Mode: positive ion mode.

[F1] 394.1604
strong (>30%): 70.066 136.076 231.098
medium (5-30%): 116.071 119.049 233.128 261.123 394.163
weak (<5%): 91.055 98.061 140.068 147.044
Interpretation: Candidate ion formulas, none certain: C18H24N3O7+ (95% of fragment height). If right, neutral C18H23N3O7, [M+H]+. Assuming C18H24N3O7+: peaks explained: 261.123 C14H17N2O3+, 233.128 C13H17N2O2+, 231.098 C9H15N2O5+, 136.076 C8H10NO+, 119.049 C8H7O+, 116.071 C5H10NO2+, 91.055 C7H7+, 70.066 C4H8N+. Retention 421 s.

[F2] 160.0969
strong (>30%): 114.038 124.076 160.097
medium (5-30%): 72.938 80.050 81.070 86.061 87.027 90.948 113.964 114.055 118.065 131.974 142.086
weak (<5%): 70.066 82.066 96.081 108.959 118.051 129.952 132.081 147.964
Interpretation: C7H14NO3+; most likely C7H13NO3 as [M+H]+. No structure assigned. Retention 410 s.

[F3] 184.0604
strong (>30%): 84.045 [C4H6NO+] 114.055 [C5H8NO2+] 142.050 [C6H8NO3+] 184.061 [C8H10NO4+ precursor]
medium (5-30%): 70.066 [C4H8N+] 82.066 [C5H8N+] 86.061 [C4H8NO+] 95.061 96.045 [C5H6NO+] 110.060 [C6H8NO+] 112.076 [C6H10NO+] 124.039 [C6H6NO2+] 138.055 [C7H8NO2+] 138.103 142.123 156.066 [C7H10NO3+] 166.050 [C8H8NO3+] 166.098 167.081
weak (<5%): 84.081 [C5H10N+] 138.091 139.087
Interpretation: [M+H-H2O]+ of C8H11NO5; best candidate, uncertain: 1-(2-carboxyethyl)-5-oxopyrrolidine-2-carboxylic acid, O=C(O)CCN1C(=O)CCC1C(=O)O. Class: Carboxylic acids and derivatives. Retention 422 s.
Structure candidates, most likely first: 1-(2-carboxyethyl)-5-oxopyrrolidine-2-carboxylic acid, O=C(O)CCN1C(=O)CCC1C(=O)O as [M+H-H2O]+: 0.51 | 2-(1-carboxyethylamino)pentanedioic acid, CC(NC(CCC(=O)O)C(=O)O)C(=O)O as [M+H-2H2O]+: 0.04 | something else: 0.45

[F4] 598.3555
strong (>30%): 70.066 [C4H8N+] 129.102 [C6H13N2O+] 226.155 [C11H20N3O2+]
medium (5-30%): 84.081 [C5H10N+] 86.097 [C5H12N+] 110.072 [C5H8N3+] 136.076 [C8H10NO+] 210.125 [C10H16N3O2+] 215.140 [C10H19N2O3+] 231.098 [C9H15N2O5+] 238.119 [C11H16N3O3+] 344.183 [C15H26N3O6+] 440.287 [C21H38N5O5+] 580.345 [C27H46N7O7+] 598.352 [C27H48N7O8+ precursor]
weak (<5%): 116.072 [C5H10NO2+] 141.066 [C6H9N2O2+] 169.133 175.119 [C6H15N4O2+] 274.098 [C17H12N3O+] 366.215 [C17H28N5O4+] 391.089
Interpretation: C27H48N7O8+; most likely C27H47N7O8 as [M+H]+. No structure assigned. Retention 436 s.

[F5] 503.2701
strong (>30%): 70.066 [C4H8N+] 72.081 [C4H10N+] 86.097 [C5H12N+]
medium (5-30%): 84.045 [C4H6NO+] 84.081 [C5H10N+] 87.100 102.055 [C4H8NO2+] 120.081 [C8H10N+] 129.102 [C6H13N2O+] 132.102 [C6H14NO2+] 148.060 [C5H10NO4+] 187.144 [C9H19N2O2+] 197.129 [C10H17N2O2+] 201.124 [C9H17N2O3+] 215.139 [C10H19N2O3+] 216.143 217.118 [C9H17N2O4+] 229.118 [C10H17N2O4+] 243.134 [C11H19N2O4+] 244.137 261.144 [C11H21N2O5+] 262.148 [C18H18N2+•]
Interpretation: C22H39N4O9+; most likely C22H38N4O9 as [M+H]+. No structure assigned. Retention 474 s.
Structure candidates for C22H38N4O9 [M+H]+, most likely first: CC(C)CC(N)C(=O)NC(CCC(=O)O)C(=O)NC(CCC(=O)O)C(=O)NC(CC(C)C)C(=O)O: 0.13 | something else: 0.87

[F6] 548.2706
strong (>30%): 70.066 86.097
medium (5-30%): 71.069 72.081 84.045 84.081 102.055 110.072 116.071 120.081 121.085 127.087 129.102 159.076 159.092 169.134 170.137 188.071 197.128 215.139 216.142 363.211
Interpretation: By mass alone: 169.134 C9H17N2O+, 159.092 C10H11N2+, 159.076 C6H11N2O3+, 129.102 C6H13N2O+, 127.087 C6H11N2O+, 120.081 C8H10N+, 116.071 C5H10NO2+, 110.072 C5H8N3+, 102.055 C4H8NO2+, 86.097 C5H12N+, 84.081 C5H10N+, 84.045 C4H6NO+, 72.081 C4H10N+, 70.066 C4H8N+. Commonly read as 120.081 (phenylalanine immonium), 86.097 (leucine or isoleucine immonium), 70.066 (proline immonium), though other structures fit. Retention 485 s.

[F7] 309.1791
strong (>30%): 72.081 [C4H10N+]
medium (5-30%): 70.066 [C4H8N+] 84.045 [C4H6NO+] 84.081 [C5H10N+] 86.097 [C5H12N+] 102.055 [C4H8NO2+] 129.102 [C6H13N2O+] 130.086 [C6H12NO2+] 147.113 [C6H15N2O2+] 201.123 [C9H17N2O3+] 260.197
weak (<5%): 73.085 129.066 167.081 195.076 215.139 229.118 231.098 241.082 259.092
Interpretation: Ion formula probably C16H25N2O4+. Retention 433 s.

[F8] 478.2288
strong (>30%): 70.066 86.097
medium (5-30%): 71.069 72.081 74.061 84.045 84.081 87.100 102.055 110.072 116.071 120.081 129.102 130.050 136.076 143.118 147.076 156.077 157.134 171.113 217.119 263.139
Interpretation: By mass alone: 171.113 C8H15N2O2+, 157.134 C8H17N2O+, 156.077 C6H10N3O2+, 147.076 C5H11N2O3+, 143.118 C7H15N2O+, 136.076 C8H10NO+, 130.050 C5H8NO3+, 129.102 C6H13N2O+, 120.081 C8H10N+, 116.071 C5H10NO2+, 110.072 C5H8N3+, 102.055 C4H8NO2+, 86.097 C5H12N+, 84.081 C5H10N+, 84.045 C4H6NO+, 74.061 C3H8NO+, 72.081 C4H10N+. Commonly read as 120.081 (phenylalanine immonium), 110.072 (histidine immonium), 86.097 (leucine or isoleucine immonium), though other structures fit. Retention 474 s.

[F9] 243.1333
strong (>30%): 86.097 [C5H12N+]
medium (5-30%): 84.045 [C4H6NO+] 102.055 [C4H8NO2+] 197.128 [C10H17N2O2+] 215.139 [C10H19N2O3+]
weak (<5%): 70.066 [C4H8N+] 84.081 132.102 [C6H14NO2+] 243.135 [C11H19N2O4+ precursor]
Interpretation: C11H19N2O4+; most likely C11H18N2O4 as [M+H]+. No structure assigned. Retention 483 s.

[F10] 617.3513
strong (>30%): 72.081 [C4H10N+] 84.081 [C5H10N+] 86.097 [C5H12N+] 147.113 [C6H15N2O2+] 201.124 [C9H17N2O3+] 229.118 [C10H17N2O4+] 617.352 [C27H49N6O10+ precursor]
medium (5-30%): 70.066 [C4H8N+] 84.045 [C4H6NO+] 102.055 [C4H8NO2+] 116.071 [C5H10NO2+] 129.102 [C6H13N2O+] 130.087 [C6H12NO2+] 197.129 [C10H17N2O2+] 215.139 [C10H19N2O3+] 217.118 [C9H17N2O4+] 231.098 [C9H15N2O5+] 241.084 [C11H9N6O+] 260.197 [C12H26N3O3+] 358.161 [C15H24N3O7+] 371.230 [C17H31N4O5+] 389.242
Interpretation: Ion formula probably C27H49N6O10+. Retention 435 s.
Structure candidates for C27H48N6O10 [M+H]+, most likely first: CC(C)CC(NC(=O)C(CC(N)=O)NC(=O)C(NC(=O)C(N)CCC(=O)O)C(C)C)C(O)CC(C)C(=O)NC(C)C(=O)O: 0.04 | CCC(C)C(N)C(=O)NC(CCC(=O)O)C(=O)NC(CCC(=O)O)C(=O)NC(C(=O)NC(CCCCN)C(=O)O)C(C)C (in silico): 0.04 | CCC(C)C(NC(=O)C(N)CCCCN)C(=O)NC(CC(C)C)C(=O)NC(CCC(=O)O)C(=O)NC(CC(=O)O)C(=O)O: 0.03 | something else: 0.89

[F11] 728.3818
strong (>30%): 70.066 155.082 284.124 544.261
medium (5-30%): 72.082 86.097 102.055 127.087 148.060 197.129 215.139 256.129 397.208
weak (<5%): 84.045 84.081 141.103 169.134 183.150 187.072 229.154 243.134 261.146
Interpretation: By mass alone: 155.082 C7H11N2O2+, 127.087 C6H11N2O+, 102.055 C4H8NO2+, 86.097 C5H12N+, 70.066 C4H8N+. Commonly read as 86.097 (leucine or isoleucine immonium), 70.066 (proline immonium), though other structures fit. Retention 475 s.

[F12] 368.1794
strong (>30%): 323.158 [C14H24N2NaO5+] 368.179 [C15H27N3NaO6+ precursor]
medium (5-30%): 70.066 [C4H8N+] 72.082 [C4H10N+] 84.081 [C5H10N+] 86.097 [C5H12N+] 110.072 [C5H8N3+] 120.081 [C8H10N+] 136.076 [C8H10NO+] 166.048 [C6H9NNaO3+] 166.086 [C9H12NO2+] 224.089 [C9H15NNaO4+] 233.090 [C10H14N2NaO3+] 269.110
weak (<5%): 84.045 [C4H6NO+] 116.071 [C5H10NO2+] 127.087 [C6H11N2O+] 129.066 [C5H9N2O2+] 225.121 [C9H18N2NaO3+] 233.124 255.095 [C9H16N2NaO5+] 285.144 [C13H21N2O5+]
Interpretation: Ion formula probably C15H27N3NaO6+. Retention 486 s.

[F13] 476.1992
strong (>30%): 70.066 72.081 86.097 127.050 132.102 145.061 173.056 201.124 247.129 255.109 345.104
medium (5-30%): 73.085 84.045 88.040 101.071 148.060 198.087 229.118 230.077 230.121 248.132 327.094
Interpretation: Candidate ion formulas, none certain: C18H30N5O10+ (97% of fragment height). By mass alone: 173.056 C6H9N2O4+, 145.061 C5H9N2O3+, 132.102 C6H14NO2+, 127.050 C5H7N2O2+, 101.071 C4H9N2O+, 88.040 C3H6NO2+, 86.097 C5H12N+, 84.045 C4H6NO+, 72.081 C4H10N+, 70.066 C4H8N+. Commonly read as 84.045 (glutamate or glutamine fragment), 70.066 (proline immonium), though other structures fit. Retention 441 s.

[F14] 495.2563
strong (>30%): 70.066 [C4H8N+] 110.072 [C5H8N3+] 120.081 [C8H10N+] 477.247 [C22H33N6O6+]
medium (5-30%): 72.081 [C4H10N+] 84.045 [C4H6NO+] 84.081 [C5H10N+] 86.097 [C5H12N+] 102.055 [C4H8NO2+] 136.076 [C8H10NO+] 155.081 [C7H11N2O2+] 199.108 [C9H15N2O3+] 201.087 [C8H13N2O4+] 219.097 [C8H15N2O5+] 227.103 [C10H15N2O4+] 235.119 249.123 [C13H17N2O3+] 277.118 [C14H17N2O4+] 279.134 [C14H19N2O4+] 346.151 [C16H20N5O4+] 358.197 [C16H28N3O6+] 495.259 [C22H35N6O7+ precursor]
Interpretation: C22H35N6O7+; most likely C22H34N6O7 as [M+H]+. No structure assigned. Retention 448 s.
Structure candidates for C22H34N6O7 [M+H]+, most likely first: CCC(C)C(NC(=O)C(CCC(=O)O)NC(=O)C1CCCN1C(=O)C(N)Cc1cnc[nH]1)C(=O)O (in silico): 0.07 | CC(C)CC(NC(=O)C(CCC(=O)O)NC(=O)C1CCCN1C(=O)C(N)Cc1cnc[nH]1)C(=O)O (in silico): 0.06 | something else: 0.87

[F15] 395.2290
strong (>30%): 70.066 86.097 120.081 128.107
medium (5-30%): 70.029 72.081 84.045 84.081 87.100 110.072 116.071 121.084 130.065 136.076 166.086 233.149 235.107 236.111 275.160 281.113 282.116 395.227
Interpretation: Candidate ion formulas, none certain: C19H31N4O5+ (82% of fragment height). If right, neutral C19H30N4O5, [M+H]+. Assuming C19H31N4O5+: fragment formulas: 275.160 C12H23N2O5+, 233.149 C10H21N2O4+, 166.086 C9H12NO2+, 136.076 C8H10NO+, 130.065 C9H8N+, 128.107 C7H14NO+, 120.081 C8H10N+, 116.071 C5H10NO2+, 110.072 C5H8N3+, 86.097 C5H12N+, 84.081 C5H10N+, 84.045 C4H6NO+, 72.081 C4H10N+, 70.066 C4H8N+, 70.029 C3H4NO+. Retention 484 s.

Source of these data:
Sample origin: Streptomyces clavuligerus
Mass spectrometer: Q Exactive
Study design: Streptomyces species, including clavulanic acid producers, were grown on solid media and extracted with methanol (M) or PBS. Extracts were compared by untargeted LC-MS/MS to link metabolites to biosynthetic gene clusters. Runs include overexpression and knockout strains versus wild type, several media, environmental samples, media controls and blanks.
Extract: methanol
Genotype: nocE overexpression
Dataset: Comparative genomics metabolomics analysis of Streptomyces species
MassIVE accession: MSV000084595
